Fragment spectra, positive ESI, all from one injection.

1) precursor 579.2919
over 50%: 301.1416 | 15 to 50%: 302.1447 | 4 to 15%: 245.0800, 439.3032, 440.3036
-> Ion formula probably C32H44NaO8+. This scan alone may not settle the call. RT = 7.4 min.
Peak assignments: 245.0800 C14H13O4+

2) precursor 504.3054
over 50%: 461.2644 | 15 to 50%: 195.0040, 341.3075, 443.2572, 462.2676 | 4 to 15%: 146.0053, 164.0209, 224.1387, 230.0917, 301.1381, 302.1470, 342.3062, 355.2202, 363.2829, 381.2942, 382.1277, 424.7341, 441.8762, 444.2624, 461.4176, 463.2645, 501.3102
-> Likely the lipid LPE 18:0 (C23H48NO7P, [M+Na]+). RT = 7.4 min.
Peak assignments: 461.2644 C21H43NaO7P+ (C2H5N lost); 230.0917 C8H18NNaO3P+

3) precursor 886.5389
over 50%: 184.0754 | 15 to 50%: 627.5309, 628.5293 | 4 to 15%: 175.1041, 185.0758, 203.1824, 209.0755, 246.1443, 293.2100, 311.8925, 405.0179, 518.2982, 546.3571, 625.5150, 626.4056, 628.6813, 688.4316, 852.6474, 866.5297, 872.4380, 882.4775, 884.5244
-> Ion formula probably C46H81NO13P+. This scan alone may not settle the call. RT = 7.5 min.
Chance of each structure for C46H80NO13P [M+H]+: 0.10 CCCCCC(O)C=CC1OC(O)CC(O)C1CC=CCCCC(=O)OC(COC(=O)CCCCCCCCc1oc(CCC)c(C)c1C)COP(=O)([O-])OCC[N+](C)(C)C; 0.09 CCCCCC(O)C=CC1OC(O)CC(O)C1CC=CCCCC(=O)OCC(COP(=O)([O-])OCC[N+](C)(C)C)OC(=O)CCCCCCCCc1oc(CCC)c(C)c1C; 0.04 CCCCCC(O)C=CC1C(O)CC(O)C1CC(=O)CCCCC(=O)OC(COC(=O)CCCCCCCCc1oc(CCC)c(C)c1C)COP(=O)([O-])OCC[N+](C)(C)C; 0.04 CCCCCC(O)C=CC1C(O)CC(O)C1CC(=O)CCCCC(=O)OCC(COP(=O)([O-])OCC[N+](C)(C)C)OC(=O)CCCCCCCCc1oc(CCC)c(C)c1C; 0.73 other
Peak assignments: 628.5293 C40H70NO4+; 627.5309 C41H71O4+; 626.4056 C30H61NO10P+; 625.5150 C34H74O7P+; 546.3571 C28H53NO7P+; 518.2982 C25H44NO10+; 293.2100 C18H29O3+; 184.0754 C12H10NO+

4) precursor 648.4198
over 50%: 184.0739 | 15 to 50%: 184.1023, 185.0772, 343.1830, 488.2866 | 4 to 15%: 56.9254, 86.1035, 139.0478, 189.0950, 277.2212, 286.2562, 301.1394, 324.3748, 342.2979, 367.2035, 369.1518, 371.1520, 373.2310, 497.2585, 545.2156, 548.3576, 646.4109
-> Ion formula probably C33H63NO9P+. This scan alone may not settle the call. RT = 7.5 min

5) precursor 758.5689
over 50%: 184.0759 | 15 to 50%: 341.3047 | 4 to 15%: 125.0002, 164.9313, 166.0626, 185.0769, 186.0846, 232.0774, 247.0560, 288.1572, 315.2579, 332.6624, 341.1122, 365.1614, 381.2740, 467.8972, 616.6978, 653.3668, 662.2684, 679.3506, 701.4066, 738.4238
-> Ion C42H81NO8P+, likely [M+H]+ of C42H80NO8P; structure open. Class: Glycerophospholipids. RT = 7.6 min.
Peak assignments: 341.3047 C21H41O3+; 288.1572 C10H27NO6P+; 184.0759 C12H10NO+; 166.0626 C5H13NO3P+; 125.0002 C2H6O4P+

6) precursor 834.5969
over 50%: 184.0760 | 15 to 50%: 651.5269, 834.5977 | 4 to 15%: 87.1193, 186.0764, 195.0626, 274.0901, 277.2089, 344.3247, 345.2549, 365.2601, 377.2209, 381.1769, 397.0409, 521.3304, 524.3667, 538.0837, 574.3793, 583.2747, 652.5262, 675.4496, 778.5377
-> Ion formula probably C48H85NO8P+. Class: Glycerophospholipids. RT = 7.6 min.
Peak assignments: 834.5977 precursor; 778.5377 C44H77NO8P+ (C4H8 lost); 574.3793 C34H55O5P+•; 377.2209 C21H31NO5+•; 345.2549 C19H38O3P+; 186.0764 C8H12NO4+; 184.0760 C12H10NO+

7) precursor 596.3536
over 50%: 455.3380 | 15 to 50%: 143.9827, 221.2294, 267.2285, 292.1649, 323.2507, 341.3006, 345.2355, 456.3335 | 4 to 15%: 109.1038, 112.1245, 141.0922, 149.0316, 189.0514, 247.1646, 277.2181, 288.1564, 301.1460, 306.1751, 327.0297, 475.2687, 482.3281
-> A weak lead: PE 23:1;O2, C28H54NO10P, [M+H]+. This scan alone may not settle the call. RT = 7.7 min.
Peak assignments: 456.3335 C25H46NO6+ (C3H9O4P lost); 455.3380 C26H47O6+ (C2H8NO4P lost); 301.1460 C21H19NO+•; 288.1564 C10H27NO6P+; 189.0514 C4H14O6P+

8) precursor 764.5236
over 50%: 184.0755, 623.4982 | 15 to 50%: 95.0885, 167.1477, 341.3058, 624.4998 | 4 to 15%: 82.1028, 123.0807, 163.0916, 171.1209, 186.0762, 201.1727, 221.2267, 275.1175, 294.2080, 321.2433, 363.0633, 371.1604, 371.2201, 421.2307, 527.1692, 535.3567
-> Ion formula probably C43H75NO8P+. RT = 7.7 min

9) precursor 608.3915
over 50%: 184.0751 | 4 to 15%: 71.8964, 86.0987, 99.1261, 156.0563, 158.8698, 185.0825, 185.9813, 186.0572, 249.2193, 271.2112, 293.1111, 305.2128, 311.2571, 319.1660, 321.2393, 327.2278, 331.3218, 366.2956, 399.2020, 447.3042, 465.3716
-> Ion formula probably C30H59NO9P+. Class: Glycerophospholipids. RT = 7.8 min.
Peak assignments: 465.3716 C25H54O5P+ (C5H5NO4 lost); 447.3042 C27H44O3P+ (C3H15NO6 lost); 331.3218 C20H43O3+; 327.2278 C15H36O5P+; 319.1660 C15H28O5P+; 311.2571 C19H35O3+; 305.2128 C19H29O3+; 185.0825 C12H11NO+•; 184.0751 C12H10NO+

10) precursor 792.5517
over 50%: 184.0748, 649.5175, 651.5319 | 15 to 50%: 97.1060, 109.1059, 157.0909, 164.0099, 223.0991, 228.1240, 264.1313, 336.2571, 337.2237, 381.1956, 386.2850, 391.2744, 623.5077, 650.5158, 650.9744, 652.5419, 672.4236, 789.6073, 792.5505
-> Ion formula probably C45H79NO8P+. Class: Glycerophospholipids. RT = 7.9 min.
Peak assignments: 792.5505 precursor; 652.5419 C39H75NO4P+ (C6H4O4 lost); 623.5077 C44H65NO+•; 386.2850 C28H36N+; 228.1240 C11H18NO4+; 223.0991 C15H13NO+•; 184.0748 C12H10NO+; 164.0099 C4H7NO4P+

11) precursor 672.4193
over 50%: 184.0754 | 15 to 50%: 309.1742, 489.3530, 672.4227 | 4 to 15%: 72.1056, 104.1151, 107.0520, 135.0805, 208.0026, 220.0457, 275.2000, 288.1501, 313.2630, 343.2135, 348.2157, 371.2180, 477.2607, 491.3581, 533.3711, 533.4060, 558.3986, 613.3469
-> Ion formula probably C33H64NNaO9P+. This scan alone may not settle the call. RT = 7.9 min.
Peak assignments: 672.4227 precursor; 613.3469 C30H55NaO9P+ (C3H9N lost); 489.3530 C28H50NaO5+ (C5H14NO4P lost); 371.2180 C16H36O7P+; 275.2000 C18H27O2+; 184.0754 C12H10NO+; 135.0805 C9H11O+

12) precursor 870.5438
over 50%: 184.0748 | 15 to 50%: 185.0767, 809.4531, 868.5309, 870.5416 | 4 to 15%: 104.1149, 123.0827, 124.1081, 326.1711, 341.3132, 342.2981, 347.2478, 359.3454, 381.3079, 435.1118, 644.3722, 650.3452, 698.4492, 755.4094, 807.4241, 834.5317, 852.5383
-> Ion C46H81NO12P+, likely [M+H]+ of C46H80NO12P; structure open. This scan alone may not settle the call. RT = 8.0 min.
Chance of each structure for C46H80NO12P [M+H]+: 0.04 CCC=CCC(C=CC1C2CC(OO2)C1CC=CCCCC(=O)OC(COC(=O)CCCCCCCC=CCCCCCCCC)COP(=O)([O-])OCC[N+](C)(C)C)OO; 0.03 CCC=CCC=CCC=CCCCCCCCC(=O)OCC(COP(=O)([O-])OCC[N+](C)(C)C)OC(=O)CCCC=CCC1C(O)CC(O)OC1C=CC(O)CCCCC; 0.93 other
Peak assignments: 870.5416 precursor; 852.5383 C46H79NO11P+ (H2O lost); 834.5317 C46H77NO10P+ (2 H2O lost); 755.4094 C39H64O12P+ (C7H17N lost); 650.3452 C31H55O12P+•; 644.3722 C33H57O10P+•; 342.2981 C20H40NO3+; 326.1711 C13H29NO6P+; 184.0748 C12H10NO+

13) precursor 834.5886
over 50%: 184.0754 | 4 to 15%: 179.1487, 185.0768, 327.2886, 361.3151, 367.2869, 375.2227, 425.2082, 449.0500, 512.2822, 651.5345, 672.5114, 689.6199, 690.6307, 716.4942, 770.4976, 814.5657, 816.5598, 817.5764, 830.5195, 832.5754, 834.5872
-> Ion formula probably C44H85NO11P+. This scan alone may not settle the call. RT = 8.0 min.
Peak assignments: 834.5872 precursor; 672.5114 C41H71NO4P+ (C3H14O7 lost); 425.2082 C22H34O6P+; 327.2886 C20H39O3+; 184.0754 C12H10NO+

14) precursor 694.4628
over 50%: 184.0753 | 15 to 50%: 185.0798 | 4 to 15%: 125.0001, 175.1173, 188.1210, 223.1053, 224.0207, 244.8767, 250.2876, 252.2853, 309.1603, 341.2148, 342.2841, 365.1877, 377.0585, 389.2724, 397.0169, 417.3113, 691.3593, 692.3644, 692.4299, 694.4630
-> A weak lead: PS 29:0, C35H68NO10P, [M+H]+. RT = 8.2 min.
Peak assignments: 694.4630 precursor; 417.3113 C23H46O4P+; 341.2148 C25H27N+•; 309.1603 C17H26O3P+; 184.0753 C12H10NO+; 125.0001 C2H6O4P+

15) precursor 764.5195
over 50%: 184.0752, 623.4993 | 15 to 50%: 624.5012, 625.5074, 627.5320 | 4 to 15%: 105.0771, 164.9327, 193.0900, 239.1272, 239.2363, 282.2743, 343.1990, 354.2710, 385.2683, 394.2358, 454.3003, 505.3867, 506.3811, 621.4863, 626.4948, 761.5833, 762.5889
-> Ion formula probably C43H75NO8P+. Class: Glycerophospholipids. RT = 8.3 min.
Peak assignments: 627.5320 C41H71O4+ (C2H4NO4P lost); 505.3867 C31H53O5+; 239.2363 C16H31O+; 239.1272 C13H19O4+; 184.0752 C12H10NO+

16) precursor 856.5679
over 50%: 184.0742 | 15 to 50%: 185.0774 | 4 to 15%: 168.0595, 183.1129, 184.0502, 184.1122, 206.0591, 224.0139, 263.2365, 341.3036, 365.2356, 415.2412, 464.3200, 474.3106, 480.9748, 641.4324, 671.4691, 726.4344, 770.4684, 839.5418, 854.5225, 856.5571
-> Ion formula probably C46H83NO11P+. RT = 8.3 min.
Peak assignments: 839.5418 C46H80O11P+ (NH3 lost); 726.4344 C38H65NO10P+ (C8H18O lost); 341.3036 C21H41O3+; 263.2365 C18H31O+; 206.0591 C14H8NO+; 184.1122 C13H14N+; 184.0742 C5H15NO4P+

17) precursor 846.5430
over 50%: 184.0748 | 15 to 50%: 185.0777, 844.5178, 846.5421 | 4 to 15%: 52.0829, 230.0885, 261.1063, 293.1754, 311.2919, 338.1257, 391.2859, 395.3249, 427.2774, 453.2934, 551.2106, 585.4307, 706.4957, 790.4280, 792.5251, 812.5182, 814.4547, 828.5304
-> Ion formula probably C44H81NO12P+. This scan alone may not settle the call. RT = 8.3 min.
Peak assignments: 846.5421 precursor; 706.4957 C41H71O7P+•; 585.4307 C33H62O6P+; 391.2859 C24H39O4+; 293.1754 C17H25O4+; 184.0748 C12H10NO+

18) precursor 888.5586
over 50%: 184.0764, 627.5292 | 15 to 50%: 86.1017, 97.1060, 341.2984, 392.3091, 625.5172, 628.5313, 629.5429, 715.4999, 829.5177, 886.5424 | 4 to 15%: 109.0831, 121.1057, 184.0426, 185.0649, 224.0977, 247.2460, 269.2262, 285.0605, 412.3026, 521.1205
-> Ion formula probably C46H83NO13P+. RT = 8.4 min.
Peak assignments: 829.5177 C44H78O12P+ (C2H5NO lost); 285.0605 C12H13O8+; 269.2262 C20H29+; 185.0649 C5H13O7+; 184.0764 C12H10NO+

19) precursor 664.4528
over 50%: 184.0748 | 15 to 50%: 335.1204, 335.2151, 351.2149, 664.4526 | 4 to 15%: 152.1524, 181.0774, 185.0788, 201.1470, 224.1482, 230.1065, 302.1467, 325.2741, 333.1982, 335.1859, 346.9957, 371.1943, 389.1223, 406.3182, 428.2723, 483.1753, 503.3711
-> Ion formula probably C34H67NO9P+. RT = 8.4 min.
Chance of each structure for C34H68NO10P [M+H-H2O]+: 0.06 COCCCCCCCCCCCC(=O)OCC(COP(=O)([O-])OCC[N+](C)(C)C)OC(=O)CCCCCCCCCCCOC; 0.94 other
Peak assignments: 664.4526 precursor; 503.3711 C31H51O5+ (C3H16NO4P lost); 406.3182 C21H44NO6+; 351.2149 C20H31O5+; 335.1859 C19H27O5+; 325.2741 C20H37O3+; 224.1482 C9H22NO5+; 184.0748 C12H10NO+

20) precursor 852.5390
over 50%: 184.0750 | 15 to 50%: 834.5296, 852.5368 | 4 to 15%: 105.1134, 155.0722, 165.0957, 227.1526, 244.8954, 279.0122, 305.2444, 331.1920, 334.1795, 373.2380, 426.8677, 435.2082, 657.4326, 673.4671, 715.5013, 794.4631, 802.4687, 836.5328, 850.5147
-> A weak lead: PC 38:7;O3, C46H78NO11P, [M+H]+. RT = 8.5 min.
Peak assignments: 852.5368 precursor; 834.5296 C46H77NO10P+ (H2O lost); 794.4631 C42H69NO11P+ (C4H10 lost); 373.2380 C23H33O4+; 331.1920 C20H27O4+; 184.0750 C12H10NO+

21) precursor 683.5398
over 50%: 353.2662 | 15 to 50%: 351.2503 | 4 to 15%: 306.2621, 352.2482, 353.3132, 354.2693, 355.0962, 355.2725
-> Ion formula probably C38H76NaO8+. This scan alone may not settle the call. RT = 8.5 min.
Peak assignments: 353.2662 C19H38NaO4+; 351.2503 C19H36NaO4+

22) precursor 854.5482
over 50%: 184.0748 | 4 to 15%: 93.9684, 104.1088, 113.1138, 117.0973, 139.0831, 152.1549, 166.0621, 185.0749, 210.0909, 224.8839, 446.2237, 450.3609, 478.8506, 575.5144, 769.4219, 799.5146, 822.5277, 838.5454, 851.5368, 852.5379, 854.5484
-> A weak lead: PC 38:6;O3, C46H80NO11P, [M+H]+. This scan alone may not settle the call. RT = 8.5 min.
Peak assignments: 854.5484 precursor; 822.5277 C45H77NO10P+ (CH4O lost); 575.5144 C34H72O4P+; 210.0909 C14H12NO+; 184.0748 C12H10NO+; 166.0621 C5H13NO3P+

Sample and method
Species: Mus musculus
Acquired on: maXis
Preparation in this study: Tissue and swab extracts in ethanol-water (9:1) or methanol-water (1:1) with sulfa drug internal standards; reverse phase C18 LC-MS, ESI positive, maXis impact HD QTOF.
Method: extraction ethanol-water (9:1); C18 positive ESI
Genotype: germ free
Extract: ethanol-water (9:1)
Sex: female
Health: healthy
Data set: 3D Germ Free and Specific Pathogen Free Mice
Tags: mouse
